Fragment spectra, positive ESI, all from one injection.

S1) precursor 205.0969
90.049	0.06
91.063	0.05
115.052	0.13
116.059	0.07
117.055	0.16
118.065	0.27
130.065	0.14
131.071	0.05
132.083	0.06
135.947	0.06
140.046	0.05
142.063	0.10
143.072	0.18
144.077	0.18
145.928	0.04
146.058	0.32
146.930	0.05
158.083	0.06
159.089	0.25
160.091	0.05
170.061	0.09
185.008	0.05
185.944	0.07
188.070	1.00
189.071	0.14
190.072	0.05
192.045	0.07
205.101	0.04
[M+H]+ of C11H12N2O2, probably Tryptophan, NC(Cc1c[nH]c2ccccc12)C(=O)O. Likely class: Indoles and derivatives. Retention time: 0.8 min.
Peak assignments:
- m/z 115.052 C9H7+
- m/z 118.065 C8H8N+
- m/z 130.065 C9H8N+ indolylmethyl (quinolinium)
- m/z 142.063 C10H8N+
- m/z 146.058 C9H8NO+
- m/z 159.089 C10H11N2+ tryptophan immonium
- m/z 170.061 C11H8NO+
- m/z 188.070 C11H10NO2+
Structure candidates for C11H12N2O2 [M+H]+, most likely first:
- 89% Tryptophan, NC(Cc1c[nH]c2ccccc12)C(=O)O
- 11% none of these

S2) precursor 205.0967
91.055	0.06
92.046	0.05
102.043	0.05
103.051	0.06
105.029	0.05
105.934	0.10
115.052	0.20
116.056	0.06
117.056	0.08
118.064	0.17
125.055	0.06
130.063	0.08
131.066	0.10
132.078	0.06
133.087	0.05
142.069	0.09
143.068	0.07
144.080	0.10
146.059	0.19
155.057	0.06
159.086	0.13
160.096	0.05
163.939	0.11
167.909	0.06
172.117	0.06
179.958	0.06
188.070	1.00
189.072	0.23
C11H13N2O2+; most likely C11H12N2O2 as [M+H]+. No structure assigned. Retention time: 0.8 min.
Peak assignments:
- m/z 91.055 C7H7+
- m/z 103.051 C3H7N2O2+
- m/z 115.052 C9H7+
- m/z 118.064 C8H8N+
- m/z 130.063 C9H8N+
- m/z 144.080 C10H10N+
- m/z 146.059 C9H8NO+
- m/z 188.070 C11H10NO2+
Structure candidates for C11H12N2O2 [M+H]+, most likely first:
- 10% Tryptophan, NC(Cc1c[nH]c2ccccc12)C(=O)O
- 8% 2-(1H-indol-3-ylmethylamino)acetic acid, O=C(O)CNCc1c[nH]c2ccccc12
- 82% none of these

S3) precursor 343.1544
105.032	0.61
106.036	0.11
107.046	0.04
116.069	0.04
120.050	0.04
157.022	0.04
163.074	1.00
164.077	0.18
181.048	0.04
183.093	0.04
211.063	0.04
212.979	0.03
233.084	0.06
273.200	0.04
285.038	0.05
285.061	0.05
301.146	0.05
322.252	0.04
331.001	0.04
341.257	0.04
[M+H]+ of C20H22O5; best candidate, uncertain: Di(propylene glycol) dibenzoate, CC(COCC(C)OC(=O)c1ccccc1)OC(=O)c1ccccc1. A better scan would help confirm this. Retention time: 0.8 min.
Peak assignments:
- m/z 105.032 C7H5O+
- m/z 163.074 C10H11O2+
- m/z 181.048 C9H9O4+
Structure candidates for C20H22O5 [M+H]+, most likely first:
- 51% Di(propylene glycol) dibenzoate, CC(COCC(C)OC(=O)c1ccccc1)OC(=O)c1ccccc1
- 16% 2-(2-benzoyloxypropoxy)propyl benzoate, CC(COC(=O)c1ccccc1)OCC(C)OC(=O)c1ccccc1
- 5% 3-(3-benzoyloxypropoxy)propyl benzoate, O=C(OCCCOCCCOC(=O)c1ccccc1)c1ccccc1
- 5% 2-(1-benzoyloxypropan-2-yloxy)propyl benzoate, CC(COC(=O)c1ccccc1)OC(C)COC(=O)c1ccccc1
- 23% none of these

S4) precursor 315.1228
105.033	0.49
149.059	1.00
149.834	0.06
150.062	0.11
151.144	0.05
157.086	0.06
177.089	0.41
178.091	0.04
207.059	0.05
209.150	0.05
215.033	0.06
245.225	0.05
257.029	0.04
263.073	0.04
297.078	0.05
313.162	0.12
[M+H]+ of C18H18O5; best candidate, uncertain: Diethylene glycol dibenzoate, O=C(OCCOCCOC(=O)c1ccccc1)c1ccccc1. A better scan would help confirm this. Retention time: 0.8 min.
Peak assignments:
- m/z 105.033 C7H5O+
- m/z 149.059 C9H9O2+
- m/z 157.086 C8H13O3+
- m/z 215.033 C12H7O4+
Structure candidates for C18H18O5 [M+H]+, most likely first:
- 64% Diethylene glycol dibenzoate, O=C(OCCOCCOC(=O)c1ccccc1)c1ccccc1
- 36% none of these

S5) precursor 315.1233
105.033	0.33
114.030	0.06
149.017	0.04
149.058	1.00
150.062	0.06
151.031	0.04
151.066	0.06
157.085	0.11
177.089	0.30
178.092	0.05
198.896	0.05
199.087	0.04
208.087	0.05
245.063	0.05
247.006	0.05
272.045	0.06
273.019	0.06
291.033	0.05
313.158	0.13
[M+H]+ of C18H18O5, probably Diethylene glycol dibenzoate, O=C(OCCOCCOC(=O)c1ccccc1)c1ccccc1. Retention time: 0.8 min.
Peak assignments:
- m/z 105.033 C7H5O+ benzoyl
- m/z 149.058 C9H9O2+
- m/z 157.085 C8H13O3+
Structure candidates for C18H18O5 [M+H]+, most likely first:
- 81% Diethylene glycol dibenzoate, O=C(OCCOCCOC(=O)c1ccccc1)c1ccccc1
- 19% none of these

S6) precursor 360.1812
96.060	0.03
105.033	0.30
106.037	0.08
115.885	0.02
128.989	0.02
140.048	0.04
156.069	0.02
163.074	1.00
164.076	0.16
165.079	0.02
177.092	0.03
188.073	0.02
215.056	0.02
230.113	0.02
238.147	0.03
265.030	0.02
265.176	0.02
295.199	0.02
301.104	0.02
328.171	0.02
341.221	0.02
Likely Di(propylene glycol) dibenzoate, CC(COCC(C)OC(=O)c1ccccc1)OC(=O)c1ccccc1 or a close isomer (C20H22O5, [M+NH4]+). Likely class: Benzene and substituted derivatives. Retention time: 0.9 min.
Peak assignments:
- m/z 105.033 C7H5O+
- m/z 163.074 C10H11O2+
Structure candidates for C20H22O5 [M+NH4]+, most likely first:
- 31% Di(propylene glycol) dibenzoate, CC(COCC(C)OC(=O)c1ccccc1)OC(=O)c1ccccc1
- 14% 2-(2-benzoyloxypropoxy)propyl benzoate, CC(COC(=O)c1ccccc1)OCC(C)OC(=O)c1ccccc1
- 6% 2-(1-benzoyloxypropan-2-yloxy)propyl benzoate, CC(COC(=O)c1ccccc1)OC(C)COC(=O)c1ccccc1
- 4% 3-(3-benzoyloxypropoxy)propyl benzoate, O=C(OCCCOCCCOC(=O)c1ccccc1)c1ccccc1
- 45% none of these

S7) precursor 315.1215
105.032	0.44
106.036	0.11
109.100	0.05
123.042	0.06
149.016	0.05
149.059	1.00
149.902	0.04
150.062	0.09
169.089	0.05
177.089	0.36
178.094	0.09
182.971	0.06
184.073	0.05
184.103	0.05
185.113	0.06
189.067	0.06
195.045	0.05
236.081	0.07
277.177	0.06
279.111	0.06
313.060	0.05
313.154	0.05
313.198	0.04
[M+H]+ of C18H18O5, probably Diethylene glycol dibenzoate, O=C(OCCOCCOC(=O)c1ccccc1)c1ccccc1. Likely class: Benzene and substituted derivatives. Retention time: 1.5 min.
Peak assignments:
- m/z 105.032 C7H5O+ benzoyl
- m/z 109.100 C8H13+
- m/z 123.042 C7H7O2+
- m/z 149.059 C9H9O2+
- m/z 189.067 C15H9+
Structure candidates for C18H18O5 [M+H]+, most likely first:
- 84% Diethylene glycol dibenzoate, O=C(OCCOCCOC(=O)c1ccccc1)c1ccccc1
- 16% none of these

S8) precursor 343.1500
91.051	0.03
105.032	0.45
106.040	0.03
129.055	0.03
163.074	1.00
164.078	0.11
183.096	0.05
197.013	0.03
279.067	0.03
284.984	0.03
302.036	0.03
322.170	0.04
Likely Di(propylene glycol) dibenzoate, CC(COCC(C)OC(=O)c1ccccc1)OC(=O)c1ccccc1 or a close isomer (C20H22O5, [M+H]+). Likely class: Benzene and substituted derivatives. Retention time: 1.6 min.
Peak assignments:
- m/z 105.032 C7H5O+
- m/z 163.074 C10H11O2+
Structure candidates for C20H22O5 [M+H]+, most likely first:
- 30% Di(propylene glycol) dibenzoate, CC(COCC(C)OC(=O)c1ccccc1)OC(=O)c1ccccc1
- 11% 2-(2-benzoyloxypropoxy)propyl benzoate, CC(COC(=O)c1ccccc1)OCC(C)OC(=O)c1ccccc1
- 10% 3-(3-benzoyloxypropoxy)propyl benzoate, O=C(OCCCOCCCOC(=O)c1ccccc1)c1ccccc1
- 9% 2-(1-benzoyloxypropan-2-yloxy)propyl benzoate, CC(COC(=O)c1ccccc1)OC(C)COC(=O)c1ccccc1
- 40% none of these

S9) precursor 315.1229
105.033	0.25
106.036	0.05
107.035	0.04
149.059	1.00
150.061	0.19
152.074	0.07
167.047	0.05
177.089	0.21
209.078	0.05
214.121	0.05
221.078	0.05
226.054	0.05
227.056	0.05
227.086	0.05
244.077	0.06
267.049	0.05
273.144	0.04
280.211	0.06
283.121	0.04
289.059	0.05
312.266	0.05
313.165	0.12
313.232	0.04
[M+H]+ of C18H18O5; a weak lead is Diethylene glycol dibenzoate, O=C(OCCOCCOC(=O)c1ccccc1)c1ccccc1 or something close to it. A better scan would help confirm this. Retention time: 1.6 min.
Peak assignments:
- m/z 105.033 C7H5O+
- m/z 149.059 C9H9O2+
- m/z 167.047 C12H7O+
- m/z 209.078 C11H13O4+
- m/z 221.078 C12H13O4+
Structure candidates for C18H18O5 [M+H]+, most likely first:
- 30% Diethylene glycol dibenzoate, O=C(OCCOCCOC(=O)c1ccccc1)c1ccccc1
- 70% none of these

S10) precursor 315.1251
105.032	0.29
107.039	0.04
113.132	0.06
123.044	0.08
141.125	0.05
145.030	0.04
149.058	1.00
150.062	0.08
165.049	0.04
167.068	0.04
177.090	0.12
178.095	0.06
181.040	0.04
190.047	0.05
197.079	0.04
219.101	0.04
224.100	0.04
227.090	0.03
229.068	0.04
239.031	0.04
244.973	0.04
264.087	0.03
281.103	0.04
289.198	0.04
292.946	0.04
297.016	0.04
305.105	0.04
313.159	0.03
Best ion formula, uncertain: C18H19O5+. A better scan would help confirm this. Retention time: 1.7 min.
Peak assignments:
- m/z 105.032 C7H5O+
- m/z 123.044 C7H7O2+
- m/z 149.058 C9H9O2+
- m/z 167.068 C9H11O3+
Structure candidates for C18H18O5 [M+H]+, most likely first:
- 28% Diethylene glycol dibenzoate, O=C(OCCOCCOC(=O)c1ccccc1)c1ccccc1
- 72% none of these

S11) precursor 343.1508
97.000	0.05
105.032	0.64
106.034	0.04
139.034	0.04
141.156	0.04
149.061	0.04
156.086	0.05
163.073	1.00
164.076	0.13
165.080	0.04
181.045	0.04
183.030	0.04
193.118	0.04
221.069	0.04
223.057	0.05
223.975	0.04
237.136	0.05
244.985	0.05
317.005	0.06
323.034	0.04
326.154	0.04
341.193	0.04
[M+H]+ of C20H22O5; a weak lead is Di(propylene glycol) dibenzoate, CC(COCC(C)OC(=O)c1ccccc1)OC(=O)c1ccccc1 or something close to it. A better scan would help confirm this. Retention time: 1.7 min.
Peak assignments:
- m/z 105.032 C7H5O+
- m/z 163.073 C10H11O2+
- m/z 223.057 C11H11O5+
Structure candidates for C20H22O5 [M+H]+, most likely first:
- 47% Di(propylene glycol) dibenzoate, CC(COCC(C)OC(=O)c1ccccc1)OC(=O)c1ccccc1
- 16% 2-(2-benzoyloxypropoxy)propyl benzoate, CC(COC(=O)c1ccccc1)OCC(C)OC(=O)c1ccccc1
- 5% 3-(3-benzoyloxypropoxy)propyl benzoate, O=C(OCCCOCCCOC(=O)c1ccccc1)c1ccccc1
- 5% 2-(1-benzoyloxypropan-2-yloxy)propyl benzoate, CC(COC(=O)c1ccccc1)OC(C)COC(=O)c1ccccc1
- 27% none of these

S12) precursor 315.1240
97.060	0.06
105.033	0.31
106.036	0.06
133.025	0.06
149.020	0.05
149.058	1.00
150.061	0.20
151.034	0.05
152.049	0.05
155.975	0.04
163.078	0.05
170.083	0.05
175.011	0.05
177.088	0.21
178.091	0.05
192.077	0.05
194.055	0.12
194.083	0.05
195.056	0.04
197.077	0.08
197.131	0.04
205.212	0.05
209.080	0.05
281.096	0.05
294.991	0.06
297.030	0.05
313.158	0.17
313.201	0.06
[M+H]+ of C18H18O5; best candidate, uncertain: Diethylene glycol dibenzoate, O=C(OCCOCCOC(=O)c1ccccc1)c1ccccc1. Retention time: 1.8 min.
Peak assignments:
- m/z 105.033 C7H5O+
- m/z 149.058 C9H9O2+
- m/z 197.131 C15H17+
- m/z 209.080 C11H13O4+
Structure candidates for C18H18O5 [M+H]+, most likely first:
- 60% Diethylene glycol dibenzoate, O=C(OCCOCCOC(=O)c1ccccc1)c1ccccc1
- 40% none of these

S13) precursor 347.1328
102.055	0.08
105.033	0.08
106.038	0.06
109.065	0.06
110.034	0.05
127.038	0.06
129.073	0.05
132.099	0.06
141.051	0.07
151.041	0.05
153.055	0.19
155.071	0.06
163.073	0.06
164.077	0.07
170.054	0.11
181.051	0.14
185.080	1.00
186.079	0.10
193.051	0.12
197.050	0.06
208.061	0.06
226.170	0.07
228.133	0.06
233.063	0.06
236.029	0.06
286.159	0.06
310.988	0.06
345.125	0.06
C15H23O9+; most likely C15H22O9 as [M+H]+. No structure assigned. A better scan would help confirm this. Retention time: 2.0 min.
Peak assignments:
- m/z 105.033 C7H5O+
- m/z 109.065 C7H9O+
- m/z 127.038 C6H7O3+
- m/z 153.055 C8H9O3+
- m/z 155.071 C8H11O3+
- m/z 163.073 C10H11O2+
- m/z 185.080 C9H13O4+
- m/z 233.063 C9H13O7+

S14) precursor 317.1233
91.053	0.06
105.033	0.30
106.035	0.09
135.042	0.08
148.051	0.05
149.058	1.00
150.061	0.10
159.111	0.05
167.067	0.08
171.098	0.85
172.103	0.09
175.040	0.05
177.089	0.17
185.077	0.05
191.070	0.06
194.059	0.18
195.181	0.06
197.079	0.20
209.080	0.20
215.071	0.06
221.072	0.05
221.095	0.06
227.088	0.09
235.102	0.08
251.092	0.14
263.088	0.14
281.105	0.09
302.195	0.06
C14H21O8+; most likely C14H20O8 as [M+H]+. No structure assigned. A better scan would help confirm this. Retention time: 2.2 min.
Peak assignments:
- m/z 91.053 C7H7+
- m/z 105.033 C7H5O+
- m/z 135.042 C8H7O2+
- m/z 149.058 C9H9O2+
- m/z 191.070 C11H11O3+
- m/z 197.079 C10H13O4+
- m/z 209.080 C11H13O4+
- m/z 215.071 C13H11O3+
- m/z 227.088 C11H15O5+
- m/z 251.092 C13H15O5+
- m/z 263.088 C14H15O5+

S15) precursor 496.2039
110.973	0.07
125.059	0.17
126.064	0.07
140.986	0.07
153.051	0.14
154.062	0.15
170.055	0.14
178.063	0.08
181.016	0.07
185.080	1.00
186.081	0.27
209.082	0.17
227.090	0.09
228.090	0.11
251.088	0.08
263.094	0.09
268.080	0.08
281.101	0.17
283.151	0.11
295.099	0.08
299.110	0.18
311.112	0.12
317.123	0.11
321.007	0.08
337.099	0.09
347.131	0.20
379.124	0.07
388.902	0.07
[M+NH4]+ of C20H30O13; a weak lead is Kelampayoside A, COc1cc(OC2OC(COC3OCC(O)(CO)C3O)C(O)C(O)C2O)cc(OC)c1OC or something close to it. Retention time: 2.2 min.
Peak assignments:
- m/z 125.059 C7H9O2+
- m/z 178.063 C13H8N+
- m/z 185.080 C9H13O4+
- m/z 227.090 C11H15O5+
- m/z 251.088 C13H15O5+
- m/z 268.080 C12H14NO6+
- m/z 283.151 C15H23O5+
- m/z 295.099 C11H19O9+
- m/z 299.110 C14H19O7+
- m/z 317.123 C14H21O8+
- m/z 347.131 C15H23O9+
- m/z 379.124 C15H23O11+
Structure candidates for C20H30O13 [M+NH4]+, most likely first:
- 14% COc1cc(OC2OC(COC3OCC(O)C(O)C3O)C(O)C(O)C2O)cc(OC)c1OC
- 7% COc1cc(OC2OC(COC3OC(CO)C(O)C3O)C(O)C(O)C2O)cc(OC)c1OC
- 6% Kelampayoside A, COc1cc(OC2OC(COC3OCC(O)(CO)C3O)C(O)C(O)C2O)cc(OC)c1OC
- 5% COc1cc(OC)c(OC2OC(COC3OCC(O)(CO)C3O)C(O)C(O)C2O)c(OC)c1
- 68% none of these

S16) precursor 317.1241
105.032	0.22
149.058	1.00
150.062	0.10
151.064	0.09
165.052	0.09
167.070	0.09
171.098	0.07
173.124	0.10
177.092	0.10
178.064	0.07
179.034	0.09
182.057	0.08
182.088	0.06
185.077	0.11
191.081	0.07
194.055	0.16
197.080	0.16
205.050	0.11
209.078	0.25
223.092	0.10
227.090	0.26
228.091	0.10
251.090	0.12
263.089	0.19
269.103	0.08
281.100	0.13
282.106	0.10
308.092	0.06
C14H21O8+; most likely C14H20O8 as [M+H]+. No structure assigned. A better scan would help confirm this. Retention time: 2.2 min.
Peak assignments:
- m/z 105.032 C7H5O+
- m/z 149.058 C9H9O2+
- m/z 167.070 C9H11O3+
- m/z 197.080 C10H13O4+
- m/z 205.050 C11H9O4+
- m/z 209.078 C11H13O4+
- m/z 227.090 C11H15O5+
- m/z 251.090 C13H15O5+
- m/z 263.089 C14H15O5+
- m/z 269.103 C13H17O6+
- m/z 281.100 C14H17O6+

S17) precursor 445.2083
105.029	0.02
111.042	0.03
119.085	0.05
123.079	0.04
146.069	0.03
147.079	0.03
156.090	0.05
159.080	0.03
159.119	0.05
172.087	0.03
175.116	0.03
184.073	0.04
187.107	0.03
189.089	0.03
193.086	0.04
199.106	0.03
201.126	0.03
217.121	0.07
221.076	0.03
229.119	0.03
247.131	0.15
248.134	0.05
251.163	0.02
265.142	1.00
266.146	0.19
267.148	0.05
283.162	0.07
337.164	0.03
[M+H]+ of C21H32O10; a weak lead is dihydrophaseic acid 4-O-glucoside, CC(C=CC1(O)C2(C)COC1(C)CC(OC1OC(CO)C(O)C(O)C1O)C2)=CC(=O)O or something close to it. Retention time: 2.4 min.
Peak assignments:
- m/z 119.085 C9H11+
- m/z 193.086 C11H13O3+
- m/z 217.121 C14H17O2+
- m/z 247.131 C15H19O3+
- m/z 265.142 C15H21O4+
Structure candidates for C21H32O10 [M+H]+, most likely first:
- 68% dihydrophaseic acid 4-O-glucoside, CC(C=CC1(O)C2(C)COC1(C)CC(OC1OC(CO)C(O)C(O)C1O)C2)=CC(=O)O
- 9% CC1C2(OC3OC(CO)C(O)C(O)C3O)CC34CC(=O)OC3(CC(O)C4C)C1(C)CO2
- 23% none of these

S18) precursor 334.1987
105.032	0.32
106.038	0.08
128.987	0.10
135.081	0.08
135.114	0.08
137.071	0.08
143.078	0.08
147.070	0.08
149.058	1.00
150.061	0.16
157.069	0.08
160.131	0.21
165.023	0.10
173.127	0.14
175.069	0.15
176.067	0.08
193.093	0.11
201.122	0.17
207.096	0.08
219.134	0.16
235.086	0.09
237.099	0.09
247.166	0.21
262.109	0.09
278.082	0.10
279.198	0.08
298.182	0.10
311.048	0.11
Best ion formula, uncertain: C19H28NO4+. A better scan would help confirm this. Retention time: 2.5 min.
Peak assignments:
- m/z 105.032 C7H5O+
- m/z 135.081 C9H11O+
- m/z 149.058 C9H9O2+
- m/z 160.131 C8H18NO2+
- m/z 247.166 C16H23O2+
- m/z 262.109 C14H16NO4+
- m/z 298.182 C19H24NO2+

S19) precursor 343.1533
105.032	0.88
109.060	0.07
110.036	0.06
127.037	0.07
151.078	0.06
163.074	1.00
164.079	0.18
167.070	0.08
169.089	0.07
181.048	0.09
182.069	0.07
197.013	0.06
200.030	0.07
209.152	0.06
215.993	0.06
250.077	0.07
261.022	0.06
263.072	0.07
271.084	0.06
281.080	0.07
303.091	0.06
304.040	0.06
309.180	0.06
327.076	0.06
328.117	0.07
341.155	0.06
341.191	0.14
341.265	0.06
[M+H]+ of C20H22O5; a weak lead is Di(propylene glycol) dibenzoate, CC(COCC(C)OC(=O)c1ccccc1)OC(=O)c1ccccc1 or something close to it. Retention time: 2.5 min.
Peak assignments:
- m/z 105.032 C7H5O+
- m/z 127.037 C6H7O3+
- m/z 163.074 C10H11O2+
- m/z 167.070 C9H11O3+
- m/z 181.048 C9H9O4+
- m/z 281.080 C17H13O4+
Structure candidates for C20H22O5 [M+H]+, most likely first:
- 41% Di(propylene glycol) dibenzoate, CC(COCC(C)OC(=O)c1ccccc1)OC(=O)c1ccccc1
- 23% 2-(2-benzoyloxypropoxy)propyl benzoate, CC(COC(=O)c1ccccc1)OCC(C)OC(=O)c1ccccc1
- 10% 3-(3-benzoyloxypropoxy)propyl benzoate, O=C(OCCCOCCCOC(=O)c1ccccc1)c1ccccc1
- 4% 3-(2-benzoyloxypropoxy)propyl benzoate, CC(COCCCOC(=O)c1ccccc1)OC(=O)c1ccccc1
- 22% none of these

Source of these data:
Species: Homo sapiens
Mass spectrometer: maXis
Preparation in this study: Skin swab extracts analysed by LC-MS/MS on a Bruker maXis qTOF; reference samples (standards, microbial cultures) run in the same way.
Material: skin swab
Project: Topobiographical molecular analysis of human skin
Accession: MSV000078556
